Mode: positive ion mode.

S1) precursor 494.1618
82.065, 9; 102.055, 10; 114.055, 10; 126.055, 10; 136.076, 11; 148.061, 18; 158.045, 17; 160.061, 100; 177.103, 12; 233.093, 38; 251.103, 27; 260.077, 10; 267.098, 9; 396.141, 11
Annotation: Best ion formula, uncertain: C18H28N3O13+. It comes off at 53 s.
Peaks:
82.065 = C5H8N+
102.055 = C4H8NO2+
114.055 = C5H8NO2+
126.055 = C6H8NO2+
136.076 = C8H10NO+
148.061 = C5H10NO4+
158.045 = C6H8NO4+
160.061 = C6H10NO4+
177.103 = C10H13N2O+
233.093 = C12H13N2O3+
251.103 = C12H15N2O4+
260.077 = C10H14NO7+
267.098 = C12H15N2O5+
396.141 = C17H22N3O8+ loss of CH6O5

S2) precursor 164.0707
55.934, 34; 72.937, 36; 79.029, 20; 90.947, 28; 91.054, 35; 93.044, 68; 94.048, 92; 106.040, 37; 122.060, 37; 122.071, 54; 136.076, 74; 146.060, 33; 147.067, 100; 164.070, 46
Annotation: Best ion formula, uncertain: C9H10NO2+. It comes off at 69 s.

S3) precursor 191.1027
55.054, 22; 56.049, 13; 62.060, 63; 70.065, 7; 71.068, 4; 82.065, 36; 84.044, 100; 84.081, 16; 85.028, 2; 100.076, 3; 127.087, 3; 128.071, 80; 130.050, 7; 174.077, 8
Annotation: [M+H]+ of C7H14N2O4; best candidate, uncertain: n5-(2-hydroxyethyl)-l-glutamine, NC(CCC(=O)NCCO)C(=O)O. It comes off at 51 s.
Peaks:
55.054 = C4H7+ loss of C3H8N2O4
56.049 = C3H6N+ loss of C4H9NO4
62.060 = C2H8NO+ loss of C5H7NO3
70.065 = C4H8N+ loss of C3H7NO4
82.065 = C5H8N+ loss of C2H7NO4
84.044 = C4H6NO+ loss of C3H9NO3
84.081 = C5H10N+ loss of C2H5NO4
128.071 = C6H10NO2+ loss of CH5NO2
130.050 = C5H8NO3+ loss of C2H7NO
174.077 = C7H12NO4+ loss of NH3
Chance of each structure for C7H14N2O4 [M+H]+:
n5-(2-hydroxyethyl)-l-glutamine, NC(CCC(=O)NCCO)C(=O)O (0.53)
2-amino-5-(2-aminoethoxy)-5-oxopentanoic acid, NCCOC(=O)CCC(N)C(=O)O (0.04)
other (0.43)

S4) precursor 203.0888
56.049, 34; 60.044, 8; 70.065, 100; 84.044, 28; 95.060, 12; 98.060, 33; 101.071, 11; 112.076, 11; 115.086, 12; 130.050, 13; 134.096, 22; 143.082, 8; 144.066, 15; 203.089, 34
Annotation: By mass alone: 144.066 C6H10NO3+, 143.082 C6H11N2O2+, 130.050 C5H8NO3+, 112.076 C6H10NO+, 101.071 C4H9N2O+, 98.060 C5H8NO+, 95.060 C5H7N2+, 84.044 C4H6NO+, 70.065 C4H8N+, 60.044 C2H6NO+, 56.049 C3H6N+. Commonly read as 84.044 (glutamate or glutamine fragment), 70.065 (proline immonium), though other structures fit. It comes off at 68 s.

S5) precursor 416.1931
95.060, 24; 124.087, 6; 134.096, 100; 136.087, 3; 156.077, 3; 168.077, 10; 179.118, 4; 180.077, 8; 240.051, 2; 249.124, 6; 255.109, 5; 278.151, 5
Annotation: Best ion formula, uncertain: C20H26N5O5+. It comes off at 68 s.
Peaks:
95.060 = C5H7N2+
124.087 = C6H10N3+
134.096 = C9H12N+
168.077 = C7H10N3O2+
179.118 = C10H15N2O+
180.077 = C8H10N3O2+
249.124 = C13H17N2O3+ loss of C7H9N3O2
255.109 = C10H15N4O4+ loss of C10H11NO

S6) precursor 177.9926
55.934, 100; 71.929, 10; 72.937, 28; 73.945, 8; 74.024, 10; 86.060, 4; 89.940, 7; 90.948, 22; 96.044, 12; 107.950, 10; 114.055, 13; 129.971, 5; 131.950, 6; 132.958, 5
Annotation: Likely inorganic or metal-containing ion. It comes off at 60 s.

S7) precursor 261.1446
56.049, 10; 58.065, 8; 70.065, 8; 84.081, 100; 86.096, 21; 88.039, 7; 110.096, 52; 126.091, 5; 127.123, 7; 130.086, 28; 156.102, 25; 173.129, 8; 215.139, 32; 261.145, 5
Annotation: Tentatively CC(=O)NC(CCCCNC(C)C(=O)O)C(=O)O or a related isomer (C11H20N2O5, [M+H]+). It comes off at 53 s.
Peaks:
56.049 = C3H6N+
58.065 = C3H8N+
70.065 = C4H8N+ loss of C7H13NO5
84.081 = C5H10N+ loss of C6H11NO5
86.096 = C5H12N+ loss of C6H9NO5
88.039 = C3H6NO2+ loss of C8H15NO3
110.096 = C7H12N+ loss of C4H9NO5
126.091 = C7H12NO+ loss of C4H9NO4
127.123 = C7H15N2+ loss of C4H6O5
130.086 = C6H12NO2+ loss of C5H9NO3
156.102 = C8H14NO2+ loss of C3H7NO3
173.129 = C8H17N2O2+ loss of C3H4O3
215.139 = C10H19N2O3+ loss of CH2O2
261.145 = C11H21N2O5+ (precursor)
Chance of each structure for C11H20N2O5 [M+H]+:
CC(=O)NC(CCCCNC(C)C(=O)O)C(=O)O (0.36)
other (0.64)

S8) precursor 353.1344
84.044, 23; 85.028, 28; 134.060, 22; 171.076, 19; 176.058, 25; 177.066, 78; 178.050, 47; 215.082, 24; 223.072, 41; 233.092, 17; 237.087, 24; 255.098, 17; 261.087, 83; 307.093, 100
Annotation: Losses from the precursor: C2H6O to 307.093. Candidate ion formulas, none certain: C16H21N2O7+, score 0.80. The first would be C16H20N2O7 as [M+H]+. If C16H21N2O7+: fragment formulas: 307.093 C14H15N2O6+, 261.087 C13H13N2O4+, 255.098 C11H15N2O5+, 237.087 C11H13N2O4+, 233.092 C12H13N2O3+, 223.072 C10H11N2O4+, 215.082 C12H11N2O2+, 178.050 C9H8NO3+, 177.066 C9H9N2O2+, 171.076 C7H11N2O3+, 134.060 C8H8NO+, 85.028 C4H5O2+, 84.044 C4H6NO+. It comes off at 56 s.

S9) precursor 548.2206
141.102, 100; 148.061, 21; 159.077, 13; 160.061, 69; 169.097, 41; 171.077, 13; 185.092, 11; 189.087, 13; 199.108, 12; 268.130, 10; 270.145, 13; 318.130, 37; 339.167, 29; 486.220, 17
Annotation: C21H34N5O12+; most likely C21H33N5O12 as [M+H]+. No structure assigned. It comes off at 52 s.
Peaks:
141.102 = C7H13N2O+
148.061 = C5H10NO4+
159.077 = C6H11N2O3+
160.061 = C6H10NO4+
169.097 = C8H13N2O2+
171.077 = C7H11N2O3+
185.092 = C8H13N2O3+
189.087 = C7H13N2O4+
199.108 = C9H15N2O3+
268.130 = C12H18N3O4+
270.145 = C12H20N3O4+
339.167 = C15H23N4O5+
486.220 = C20H32N5O9+ loss of CH2O3

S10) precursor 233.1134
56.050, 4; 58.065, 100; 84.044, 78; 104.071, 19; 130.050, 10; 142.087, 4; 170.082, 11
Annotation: Likely gamma-Glutamyl-2-aminobutyric acid, CCC(NC(=O)CCC(N)C(=O)O)C(=O)O (C9H16N2O5, [M+H]+). Likely class: Carboxylic acids and derivatives. It comes off at 68 s.
Peaks:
58.065 = C3H8N+ loss of C6H9NO5
84.044 = C4H6NO+ loss of C5H11NO4
104.071 = C4H10NO2+ loss of C5H7NO3
130.050 = C5H8NO3+ loss of C4H9NO2
142.087 = C7H12NO2+ loss of C2H5NO3
170.082 = C8H12NO3+ loss of CH5NO2
Chance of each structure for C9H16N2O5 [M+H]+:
gamma-Glutamyl-2-aminobutyric acid, CCC(NC(=O)CCC(N)C(=O)O)C(=O)O (0.83)
other (0.17)

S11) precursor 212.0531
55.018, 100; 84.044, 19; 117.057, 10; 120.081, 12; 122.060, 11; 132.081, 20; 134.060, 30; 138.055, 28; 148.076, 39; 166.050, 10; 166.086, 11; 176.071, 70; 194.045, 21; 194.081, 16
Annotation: The ion is C7H11NNaO5+. Another ion of the same compound would help confirm this. Much of the strong signal is not assigned to this ion. It comes off at 69 s.

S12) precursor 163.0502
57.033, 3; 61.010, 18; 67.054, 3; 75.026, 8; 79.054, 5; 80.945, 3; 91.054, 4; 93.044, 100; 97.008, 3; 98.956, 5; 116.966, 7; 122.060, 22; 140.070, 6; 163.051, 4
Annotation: Best ion formula, uncertain: C8H7N2O2+. It comes off at 71 s.
Peaks:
79.054 = C6H7+ loss of C2N2O2
93.044 = C5H5N2+ loss of C3H2O2
163.051 = C8H7N2O2+ (precursor)

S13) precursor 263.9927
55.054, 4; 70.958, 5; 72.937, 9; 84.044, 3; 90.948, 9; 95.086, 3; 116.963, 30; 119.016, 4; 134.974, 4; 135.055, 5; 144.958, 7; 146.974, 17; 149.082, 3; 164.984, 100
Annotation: Likely inorganic or metal-containing ion. A better scan would help confirm this. It comes off at 70 s.

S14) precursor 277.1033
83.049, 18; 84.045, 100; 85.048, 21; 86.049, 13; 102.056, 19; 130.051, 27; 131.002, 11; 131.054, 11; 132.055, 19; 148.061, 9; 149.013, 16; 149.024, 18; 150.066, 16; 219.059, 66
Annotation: Likely .gamma.-Glutamyl-L-glutamic Acid, NC(CCC(=O)NC(CCC(=O)O)C(=O)O)C(=O)O (C10H16N2O7, [M+H]+). A better scan would help confirm this. It comes off at 64 s.
Peaks:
83.049 = C5H7O+ loss of C5H10N2O6
84.045 = C4H6NO+ loss of C6H11NO6
102.056 = C4H8NO2+ loss of C6H9NO5
130.051 = C5H8NO3+ loss of C5H9NO4
150.066 = C9H10O2+•
Chance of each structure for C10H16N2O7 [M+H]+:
.gamma.-Glutamyl-L-glutamic Acid, NC(CCC(=O)NC(CCC(=O)O)C(=O)O)C(=O)O (0.77)
Glu-glu, NC(CCC(=O)O)C(=O)NC(CCC(=O)O)C(=O)O (0.05)
other (0.18)

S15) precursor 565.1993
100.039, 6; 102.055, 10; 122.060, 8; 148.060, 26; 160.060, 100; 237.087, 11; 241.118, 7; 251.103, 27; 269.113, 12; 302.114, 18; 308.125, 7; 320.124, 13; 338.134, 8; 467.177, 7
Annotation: Best ion formula, uncertain: C21H33N4O14+. It comes off at 66 s.
Peaks:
100.039 = C4H6NO2+
102.055 = C4H8NO2+
122.060 = C7H8NO+
148.060 = C5H10NO4+
160.060 = C6H10NO4+
237.087 = C11H13N2O4+
241.118 = C11H17N2O4+
251.103 = C12H15N2O4+
269.113 = C12H17N2O5+
302.114 = C15H16N3O4+
308.125 = C14H18N3O5+
320.124 = C15H18N3O5+
338.134 = C15H20N3O6+

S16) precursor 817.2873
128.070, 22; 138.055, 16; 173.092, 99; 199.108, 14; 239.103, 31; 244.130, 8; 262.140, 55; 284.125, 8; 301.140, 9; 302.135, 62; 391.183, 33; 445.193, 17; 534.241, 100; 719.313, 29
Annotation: By mass alone: 173.092 C7H13N2O3+, 128.070 C6H10NO2+. It comes off at 70 s.

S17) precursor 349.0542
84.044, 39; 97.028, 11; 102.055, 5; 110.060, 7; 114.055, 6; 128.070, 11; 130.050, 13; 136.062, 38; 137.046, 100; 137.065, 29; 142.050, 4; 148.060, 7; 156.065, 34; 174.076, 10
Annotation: By mass alone: 156.065 C7H10NO3+, 148.060 C5H10NO4+, 137.046 C5H5N4O+, 136.062 C5H6N5+, 130.050 C5H8NO3+, 128.070 C6H10NO2+, 114.055 C5H8NO2+, 110.060 C6H8NO+, 102.055 C4H8NO2+, 97.028 C5H5O2+, 84.044 C4H6NO+. Commonly read as 136.062 (protonated adenine), 84.044 (glutamate or glutamine fragment), though other structures fit. It comes off at 65 s.

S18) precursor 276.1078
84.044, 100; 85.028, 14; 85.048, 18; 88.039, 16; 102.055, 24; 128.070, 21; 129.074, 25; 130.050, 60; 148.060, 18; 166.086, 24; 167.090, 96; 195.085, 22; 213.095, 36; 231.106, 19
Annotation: C11H18NO7+; most likely C11H17NO7 as [M+H]+. No structure assigned. Likely class: Carboxylic acids and derivatives. It comes off at 52 s.
Peaks:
84.044 = C4H6NO+ loss of C7H12O6
85.028 = C4H5O2+ loss of C7H13NO5
88.039 = C3H6NO2+ loss of C8H12O5
102.055 = C4H8NO2+ loss of C7H10O5
128.070 = C6H10NO2+ loss of C5H8O5
130.050 = C5H8NO3+ loss of C6H10O4
148.060 = C5H10NO4+ loss of C6H8O3
166.086 = C9H12NO2+ loss of C2H6O5
Chance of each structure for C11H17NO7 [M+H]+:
2-[[(4R)-4-carboxypentanoyl]amino]pentanedioic acid, CC(CCC(=O)NC(CCC(=O)O)C(=O)O)C(=O)O (0.06)
2-(5-carboxypentanoylamino)pentanedioic acid, O=C(O)CCCCC(=O)NC(CCC(=O)O)C(=O)O (in silico) (0.05)
other (0.89)

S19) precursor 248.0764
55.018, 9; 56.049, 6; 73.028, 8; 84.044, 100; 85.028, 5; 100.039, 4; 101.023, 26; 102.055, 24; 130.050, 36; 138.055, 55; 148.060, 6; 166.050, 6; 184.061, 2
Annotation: [M+H]+ of C9H13NO7; best candidate, uncertain: N(2)-Succinylglutamate, O=C(O)CCC(=O)NC(CCC(=O)O)C(=O)O. It comes off at 71 s.
Peaks:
55.018 = C3H3O+ loss of C6H11NO6
56.049 = C3H6N+ loss of C6H8O7
73.028 = C3H5O2+ loss of C6H9NO5
84.044 = C4H6NO+ loss of C5H8O6
85.028 = C4H5O2+ loss of C5H9NO5
101.023 = C4H5O3+ loss of C5H9NO4
102.055 = C4H8NO2+ loss of C5H6O5
130.050 = C5H8NO3+ loss of C4H6O4
138.055 = C7H8NO2+ loss of C2H6O5
148.060 = C5H10NO4+ loss of C4H4O3
166.050 = C8H8NO3+ loss of CH6O4
Chance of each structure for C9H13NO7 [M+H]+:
N(2)-Succinylglutamate, O=C(O)CCC(=O)NC(CCC(=O)O)C(=O)O (0.64)
other (0.36)

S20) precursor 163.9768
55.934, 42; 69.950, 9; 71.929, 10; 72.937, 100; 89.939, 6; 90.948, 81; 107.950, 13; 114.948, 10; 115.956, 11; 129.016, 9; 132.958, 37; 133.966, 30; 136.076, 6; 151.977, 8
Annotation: Likely inorganic or metal-containing ion. It comes off at 61 s.

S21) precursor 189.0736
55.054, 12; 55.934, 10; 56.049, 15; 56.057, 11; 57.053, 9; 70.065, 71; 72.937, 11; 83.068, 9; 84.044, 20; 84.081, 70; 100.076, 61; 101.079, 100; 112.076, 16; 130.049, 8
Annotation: By mass alone: 130.049 C5H8NO3+, 112.076 C6H10NO+, 84.081 C5H10N+, 84.044 C4H6NO+, 70.065 C4H8N+, 56.049 C3H6N+, 55.054 C4H7+. Commonly read as 84.081 (lysine or pipecolate immonium), 84.044 (glutamate or glutamine fragment), 70.065 (proline immonium), though other structures fit. It comes off at 60 s.

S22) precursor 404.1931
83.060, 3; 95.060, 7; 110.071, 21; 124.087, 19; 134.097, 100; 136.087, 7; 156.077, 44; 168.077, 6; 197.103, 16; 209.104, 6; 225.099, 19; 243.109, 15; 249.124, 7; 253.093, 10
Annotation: Tentatively CNC(Cc1ccccc1)C(=O)NC(CNC(Cc1c[nH]cn1)C(=O)O)C(=O)O or a related isomer (C19H25N5O5, [M+H]+). It comes off at 67 s.
Peaks:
95.060 = C5H7N2+
110.071 = C5H8N3+
124.087 = C6H10N3+
134.097 = C9H12N+
136.087 = C7H10N3+
156.077 = C6H10N3O2+
168.077 = C7H10N3O2+
197.103 = C8H13N4O2+
209.104 = C9H13N4O2+ loss of C10H13NO3
225.099 = C9H13N4O3+ loss of C10H13NO2
243.109 = C9H15N4O4+ loss of C10H11NO
249.124 = C13H17N2O3+ loss of C6H9N3O2
253.093 = C10H13N4O4+ loss of C9H13NO
Chance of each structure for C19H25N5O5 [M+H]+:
CNC(Cc1ccccc1)C(=O)NC(CNC(Cc1c[nH]cn1)C(=O)O)C(=O)O (0.68)
other (0.32)

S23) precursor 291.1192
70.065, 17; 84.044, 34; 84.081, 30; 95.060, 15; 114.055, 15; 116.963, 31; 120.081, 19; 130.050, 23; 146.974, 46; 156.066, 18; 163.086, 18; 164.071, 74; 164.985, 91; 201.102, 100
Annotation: The ion is C11H19N2O7+. A better scan would help confirm this. It comes off at 65 s.

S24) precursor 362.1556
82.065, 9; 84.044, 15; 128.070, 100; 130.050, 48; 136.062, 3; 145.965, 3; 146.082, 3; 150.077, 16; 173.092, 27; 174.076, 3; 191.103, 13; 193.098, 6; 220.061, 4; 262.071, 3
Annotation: C14H24N3O8+; most likely C14H23N3O8 as [M+H]+. No structure assigned. It comes off at 65 s.
Peaks:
82.065 = C5H8N+
84.044 = C4H6NO+
128.070 = C6H10NO2+
130.050 = C5H8NO3+
173.092 = C7H13N2O3+ loss of C7H11NO5
191.103 = C7H15N2O4+ loss of C7H9NO4
193.098 = C10H13N2O2+ loss of C4H11NO6
Chance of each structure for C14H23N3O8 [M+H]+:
CC(=O)NC(CCC(=O)NC(CCCC(N)C(=O)O)C(=O)O)C(=O)O (in silico) (0.10)
other (0.90)

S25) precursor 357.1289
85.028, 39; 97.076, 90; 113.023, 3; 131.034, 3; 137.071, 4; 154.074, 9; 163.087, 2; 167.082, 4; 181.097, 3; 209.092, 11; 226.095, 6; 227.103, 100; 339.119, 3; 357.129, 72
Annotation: Candidate ion formulas, none certain: C15H21N2O8+, score 0.69. The first would be C15H20N2O8 as [M+H]+. If C15H21N2O8+: peaks explained: 227.103 C10H15N2O4+, 209.092 C10H13N2O3+, 97.076 C5H9N2+, 85.028 C4H5O2+. It comes off at 69 s.

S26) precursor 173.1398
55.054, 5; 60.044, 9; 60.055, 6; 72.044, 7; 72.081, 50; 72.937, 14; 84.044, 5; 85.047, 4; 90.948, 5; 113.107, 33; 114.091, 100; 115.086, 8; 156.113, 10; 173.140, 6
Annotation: Likely Acetylagmatine, CC(=O)NCCCCNC(=N)N (C7H16N4O, [M+H]+). It comes off at 67 s.
Peaks:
55.054 = C4H7+ loss of C3H10N4O
60.044 = C2H6NO+ loss of C5H11N3
72.044 = C3H6NO+ loss of C4H11N3
72.081 = C4H10N+ loss of C3H7N3O
84.044 = C4H6NO+ loss of C3H11N3
113.107 = C6H13N2+ loss of CH4N2O
114.091 = C6H12NO+ loss of CH5N3
115.086 = C5H11N2O+ loss of C2H6N2
156.113 = C7H14N3O+ loss of NH3
173.140 = C7H17N4O+ (precursor)
Chance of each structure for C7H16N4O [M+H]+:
Acetylagmatine, CC(=O)NCCCCNC(=N)N (0.78)
other (0.22)

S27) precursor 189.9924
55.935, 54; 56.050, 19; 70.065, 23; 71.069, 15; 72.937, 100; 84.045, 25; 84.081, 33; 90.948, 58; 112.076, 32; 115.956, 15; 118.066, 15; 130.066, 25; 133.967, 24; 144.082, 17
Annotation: Likely inorganic or metal-containing ion. A better scan would help confirm this. It comes off at 64 s.

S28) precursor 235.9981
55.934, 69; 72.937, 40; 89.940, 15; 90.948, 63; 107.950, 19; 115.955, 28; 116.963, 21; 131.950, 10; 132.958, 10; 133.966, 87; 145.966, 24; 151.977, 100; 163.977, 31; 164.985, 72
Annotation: Likely inorganic or metal-containing ion. It comes off at 61 s.

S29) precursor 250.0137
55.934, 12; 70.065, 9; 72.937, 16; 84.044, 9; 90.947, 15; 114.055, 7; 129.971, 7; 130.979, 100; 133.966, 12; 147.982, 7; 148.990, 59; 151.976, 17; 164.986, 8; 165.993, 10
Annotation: Likely inorganic or metal-containing ion. It comes off at 61 s.

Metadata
Organism: Amycolatopsis japonicum
Instrument: Orbitrap ID-X
Preparation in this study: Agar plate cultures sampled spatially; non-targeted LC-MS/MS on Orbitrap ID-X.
Sample: genotype: EDDS gene deletion mutant; setting: agar plate
Title: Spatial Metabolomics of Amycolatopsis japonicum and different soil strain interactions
Tags: Amycolatopsis japonicum, Soil bacteria, Metabolic interaction
